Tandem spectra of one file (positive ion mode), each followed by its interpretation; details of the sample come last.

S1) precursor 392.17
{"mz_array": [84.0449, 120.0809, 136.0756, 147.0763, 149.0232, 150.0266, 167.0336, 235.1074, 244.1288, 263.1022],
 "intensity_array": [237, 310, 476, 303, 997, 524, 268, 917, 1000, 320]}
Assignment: By mass alone: 147.0763 C5H11N2O3+, 136.0756 C8H10NO+, 120.0809 C8H10N+, 84.0449 C4H6NO+. It comes off at 176 s.

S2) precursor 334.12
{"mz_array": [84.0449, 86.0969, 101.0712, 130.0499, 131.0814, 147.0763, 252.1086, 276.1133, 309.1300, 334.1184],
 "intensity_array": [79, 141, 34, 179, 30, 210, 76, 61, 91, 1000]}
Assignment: By mass alone: 147.0763 C5H11N2O3+, 131.0814 C5H11N2O2+, 130.0499 C5H8NO3+, 101.0712 C4H9N2O+, 86.0969 C5H12N+, 84.0449 C4H6NO+. It comes off at 155 s.

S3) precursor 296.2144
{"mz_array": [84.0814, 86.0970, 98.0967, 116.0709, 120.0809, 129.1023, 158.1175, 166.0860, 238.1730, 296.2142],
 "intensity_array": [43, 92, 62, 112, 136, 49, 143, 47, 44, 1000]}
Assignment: By mass alone: 120.0809 C8H10N+, 98.0967 C6H12N+, 86.0970 C5H12N+, 84.0814 C5H10N+. It comes off at 182 s.

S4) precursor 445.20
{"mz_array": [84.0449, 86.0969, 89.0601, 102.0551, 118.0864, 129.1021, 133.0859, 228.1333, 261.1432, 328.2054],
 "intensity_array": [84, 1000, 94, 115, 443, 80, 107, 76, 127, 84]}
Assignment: By mass alone: 133.0859 C6H13O3+, 129.1021 C6H13N2O+, 118.0864 C5H12NO2+, 102.0551 C4H8NO2+, 89.0601 C4H9O2+, 86.0969 C5H12N+, 84.0449 C4H6NO+. It comes off at 175 s.

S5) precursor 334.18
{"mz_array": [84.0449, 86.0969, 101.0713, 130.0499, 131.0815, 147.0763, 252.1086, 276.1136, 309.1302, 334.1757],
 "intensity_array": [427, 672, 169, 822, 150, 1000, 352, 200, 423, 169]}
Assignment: By mass alone: 147.0763 C5H11N2O3+, 131.0815 C5H11N2O2+, 130.0499 C5H8NO3+, 101.0713 C4H9N2O+, 86.0969 C5H12N+, 84.0449 C4H6NO+. It comes off at 157 s.

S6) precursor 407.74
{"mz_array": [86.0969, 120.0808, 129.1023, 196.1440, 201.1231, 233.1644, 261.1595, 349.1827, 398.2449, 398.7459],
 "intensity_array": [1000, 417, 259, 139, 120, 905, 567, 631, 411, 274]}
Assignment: By mass alone: 129.1023 C6H13N2O+, 120.0808 C8H10N+, 86.0969 C5H12N+. It comes off at 174 s.

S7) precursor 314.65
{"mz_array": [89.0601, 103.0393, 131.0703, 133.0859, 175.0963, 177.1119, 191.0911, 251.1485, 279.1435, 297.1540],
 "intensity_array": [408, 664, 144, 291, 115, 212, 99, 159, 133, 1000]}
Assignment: By mass alone: 103.0393 C4H7O3+, 89.0601 C4H9O2+. It comes off at 153 s.

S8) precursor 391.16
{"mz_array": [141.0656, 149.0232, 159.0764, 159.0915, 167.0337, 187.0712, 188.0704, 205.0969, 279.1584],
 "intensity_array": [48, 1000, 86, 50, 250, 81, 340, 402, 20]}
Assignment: By mass alone: 159.0764 C6H11N2O3+. It comes off at 164 s.

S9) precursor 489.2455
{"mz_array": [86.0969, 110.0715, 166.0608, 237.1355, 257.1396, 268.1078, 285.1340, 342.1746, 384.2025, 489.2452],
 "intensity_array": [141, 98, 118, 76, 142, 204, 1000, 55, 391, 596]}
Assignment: By mass alone: 110.0715 C5H8N3+, 86.0969 C5H12N+. It comes off at 159 s.

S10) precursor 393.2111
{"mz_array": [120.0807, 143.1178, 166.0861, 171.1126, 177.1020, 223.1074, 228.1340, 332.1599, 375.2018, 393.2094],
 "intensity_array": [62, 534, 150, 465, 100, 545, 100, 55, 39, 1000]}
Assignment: By mass alone: 143.1178 C7H15N2O+, 120.0807 C8H10N+. It comes off at 183 s.

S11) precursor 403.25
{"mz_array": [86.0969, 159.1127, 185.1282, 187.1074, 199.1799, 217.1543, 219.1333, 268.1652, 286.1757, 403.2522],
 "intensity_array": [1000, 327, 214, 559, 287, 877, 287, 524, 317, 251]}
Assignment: By mass alone: 159.1127 C7H15N2O2+, 86.0969 C5H12N+. It comes off at 167 s.

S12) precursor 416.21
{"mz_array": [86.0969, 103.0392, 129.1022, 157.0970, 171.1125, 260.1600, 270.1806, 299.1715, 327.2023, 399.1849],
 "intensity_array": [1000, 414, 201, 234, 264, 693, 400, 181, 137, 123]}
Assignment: By mass alone: 157.0970 C7H13N2O2+, 129.1022 C6H13N2O+, 103.0392 C4H7O3+, 86.0969 C5H12N+. It comes off at 168 s.

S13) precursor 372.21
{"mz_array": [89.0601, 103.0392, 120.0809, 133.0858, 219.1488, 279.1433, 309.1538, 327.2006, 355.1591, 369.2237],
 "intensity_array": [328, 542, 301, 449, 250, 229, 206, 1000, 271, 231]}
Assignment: By mass alone: 133.0858 C6H13O3+, 120.0809 C8H10N+, 103.0392 C4H7O3+, 89.0601 C4H9O2+. It comes off at 166 s.

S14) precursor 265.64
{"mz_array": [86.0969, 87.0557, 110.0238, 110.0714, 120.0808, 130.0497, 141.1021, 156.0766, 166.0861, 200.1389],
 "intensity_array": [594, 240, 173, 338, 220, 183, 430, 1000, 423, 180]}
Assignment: Unknown. It comes off at 183 s.

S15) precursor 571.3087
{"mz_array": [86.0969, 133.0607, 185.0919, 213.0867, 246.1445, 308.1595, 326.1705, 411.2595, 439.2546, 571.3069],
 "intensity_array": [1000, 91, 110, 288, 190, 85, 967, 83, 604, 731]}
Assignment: By mass alone: 86.0969 C5H12N+. It comes off at 170 s.

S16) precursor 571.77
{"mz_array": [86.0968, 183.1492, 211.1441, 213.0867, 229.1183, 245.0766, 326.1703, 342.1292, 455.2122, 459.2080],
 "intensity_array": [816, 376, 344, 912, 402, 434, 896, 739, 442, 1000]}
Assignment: By mass alone: 86.0968 C5H12N+. It comes off at 177 s.

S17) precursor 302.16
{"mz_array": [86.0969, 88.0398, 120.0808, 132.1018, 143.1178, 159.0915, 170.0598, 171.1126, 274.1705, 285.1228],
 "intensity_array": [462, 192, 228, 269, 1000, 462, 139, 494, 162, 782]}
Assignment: By mass alone: 159.0915 C10H11N2+, 143.1178 C7H15N2O+, 132.1018 C6H14NO2+, 120.0808 C8H10N+, 88.0398 C3H6NO2+, 86.0969 C5H12N+. It comes off at 183 s.

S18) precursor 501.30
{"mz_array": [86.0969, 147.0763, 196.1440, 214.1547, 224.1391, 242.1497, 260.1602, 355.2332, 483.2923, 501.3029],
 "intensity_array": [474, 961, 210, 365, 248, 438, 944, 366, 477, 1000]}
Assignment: By mass alone: 147.0763 C5H11N2O3+, 86.0969 C5H12N+. It comes off at 154 s.

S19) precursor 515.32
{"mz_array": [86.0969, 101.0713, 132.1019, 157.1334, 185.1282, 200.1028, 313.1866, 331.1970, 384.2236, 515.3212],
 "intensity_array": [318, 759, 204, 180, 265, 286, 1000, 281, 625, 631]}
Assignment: By mass alone: 157.1334 C8H17N2O+, 132.1019 C6H14NO2+, 101.0713 C4H9N2O+, 86.0969 C5H12N+. It comes off at 175 s.

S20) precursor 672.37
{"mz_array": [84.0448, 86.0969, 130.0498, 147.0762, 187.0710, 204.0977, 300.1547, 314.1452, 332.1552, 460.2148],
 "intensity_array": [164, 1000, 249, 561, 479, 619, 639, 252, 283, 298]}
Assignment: By mass alone: 147.0762 C5H11N2O3+, 130.0498 C5H8NO3+, 86.0969 C5H12N+, 84.0448 C4H6NO+. It comes off at 183 s.

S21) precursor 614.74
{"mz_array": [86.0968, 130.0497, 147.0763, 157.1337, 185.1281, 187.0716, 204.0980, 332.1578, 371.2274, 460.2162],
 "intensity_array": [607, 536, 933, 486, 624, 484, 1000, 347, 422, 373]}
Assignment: By mass alone: 157.1337 C8H17N2O+, 147.0763 C5H11N2O3+, 130.0497 C5H8NO3+, 86.0968 C5H12N+. It comes off at 175 s.

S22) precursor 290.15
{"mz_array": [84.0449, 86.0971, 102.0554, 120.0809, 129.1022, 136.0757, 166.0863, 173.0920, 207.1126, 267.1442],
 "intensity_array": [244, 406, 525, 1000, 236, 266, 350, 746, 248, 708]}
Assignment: By mass alone: 136.0757 C8H10NO+, 129.1022 C6H13N2O+, 120.0809 C8H10N+, 102.0554 C4H8NO2+, 86.0971 C5H12N+, 84.0449 C4H6NO+. It comes off at 153 s.

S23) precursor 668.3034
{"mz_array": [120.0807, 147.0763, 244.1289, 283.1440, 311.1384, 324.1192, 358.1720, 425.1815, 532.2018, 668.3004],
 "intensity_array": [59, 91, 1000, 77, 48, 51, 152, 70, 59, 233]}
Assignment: By mass alone: 147.0763 C5H11N2O3+, 120.0807 C8H10N+. It comes off at 161 s.

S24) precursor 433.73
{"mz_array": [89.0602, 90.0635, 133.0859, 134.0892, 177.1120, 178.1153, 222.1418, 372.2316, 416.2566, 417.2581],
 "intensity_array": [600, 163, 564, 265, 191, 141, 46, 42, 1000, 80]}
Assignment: By mass alone: 133.0859 C6H13O3+, 89.0602 C4H9O2+. It comes off at 184 s.

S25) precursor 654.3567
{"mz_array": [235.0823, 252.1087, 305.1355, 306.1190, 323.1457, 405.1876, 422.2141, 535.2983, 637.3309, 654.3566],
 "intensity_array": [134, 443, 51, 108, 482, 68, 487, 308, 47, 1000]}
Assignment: Not annotated. It comes off at 154 s.

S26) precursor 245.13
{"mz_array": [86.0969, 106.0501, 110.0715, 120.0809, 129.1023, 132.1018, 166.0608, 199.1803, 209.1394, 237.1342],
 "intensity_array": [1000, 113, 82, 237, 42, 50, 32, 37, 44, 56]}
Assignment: By mass alone: 120.0809 C8H10N+, 86.0969 C5H12N+. It comes off at 158 s.

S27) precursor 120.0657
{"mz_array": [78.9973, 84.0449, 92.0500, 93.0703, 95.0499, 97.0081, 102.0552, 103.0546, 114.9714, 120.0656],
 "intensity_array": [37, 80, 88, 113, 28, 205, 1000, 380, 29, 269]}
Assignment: By mass alone: 102.0552 C4H8NO2+. It comes off at 157 s.

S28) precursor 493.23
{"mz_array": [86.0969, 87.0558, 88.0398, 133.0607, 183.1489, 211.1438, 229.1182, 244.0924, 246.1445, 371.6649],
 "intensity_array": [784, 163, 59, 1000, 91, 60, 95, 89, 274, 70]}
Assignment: By mass alone: 88.0398 C3H6NO2+, 87.0558 C3H7N2O+, 86.0969 C5H12N+. It comes off at 176 s.

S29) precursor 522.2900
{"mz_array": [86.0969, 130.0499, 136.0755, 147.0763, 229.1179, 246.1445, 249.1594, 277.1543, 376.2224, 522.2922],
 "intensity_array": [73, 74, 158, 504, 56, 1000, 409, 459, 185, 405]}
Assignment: By mass alone: 147.0763 C5H11N2O3+, 136.0755 C8H10NO+, 130.0499 C5H8NO3+, 86.0969 C5H12N+. It comes off at 163 s.

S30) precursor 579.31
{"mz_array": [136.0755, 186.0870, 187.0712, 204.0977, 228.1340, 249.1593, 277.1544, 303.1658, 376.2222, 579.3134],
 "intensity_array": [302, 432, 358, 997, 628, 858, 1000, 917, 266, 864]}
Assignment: By mass alone: 136.0755 C8H10NO+. It comes off at 164 s.

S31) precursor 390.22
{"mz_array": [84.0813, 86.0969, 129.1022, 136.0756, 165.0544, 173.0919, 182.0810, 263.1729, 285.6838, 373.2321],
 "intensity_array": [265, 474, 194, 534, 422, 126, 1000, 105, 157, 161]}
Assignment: By mass alone: 173.0919 C7H13N2O3+, 136.0756 C8H10NO+, 129.1022 C6H13N2O+, 86.0969 C5H12N+, 84.0813 C5H10N+. It comes off at 181 s.

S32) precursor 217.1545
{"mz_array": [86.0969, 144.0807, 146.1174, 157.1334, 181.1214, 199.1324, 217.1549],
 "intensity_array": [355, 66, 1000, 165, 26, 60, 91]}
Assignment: By mass alone: 157.1334 C8H17N2O+, 146.1174 C7H16NO2+, 86.0969 C5H12N+. It comes off at 166 s.

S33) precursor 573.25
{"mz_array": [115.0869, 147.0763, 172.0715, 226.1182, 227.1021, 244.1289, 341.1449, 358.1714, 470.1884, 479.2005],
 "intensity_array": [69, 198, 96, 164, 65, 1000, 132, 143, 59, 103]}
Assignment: By mass alone: 172.0715 C6H10N3O3+, 147.0763 C5H11N2O3+, 115.0869 C5H11N2O+. It comes off at 168 s.

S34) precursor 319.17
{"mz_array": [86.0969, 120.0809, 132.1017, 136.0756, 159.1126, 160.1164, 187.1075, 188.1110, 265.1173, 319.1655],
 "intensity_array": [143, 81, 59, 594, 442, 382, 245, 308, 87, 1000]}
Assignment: By mass alone: 159.1126 C7H15N2O2+, 132.1017 C6H14NO2+, 120.0809 C8H10N+, 86.0969 C5H12N+. It comes off at 165 s.

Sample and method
Sample origin: Homo sapiens
MS platform: Q Exactive
Run details: material: feces; method: Q Exactive
Dataset: AMG SeedGrant
Keywords: fecal, American gut, uk gut
MassIVE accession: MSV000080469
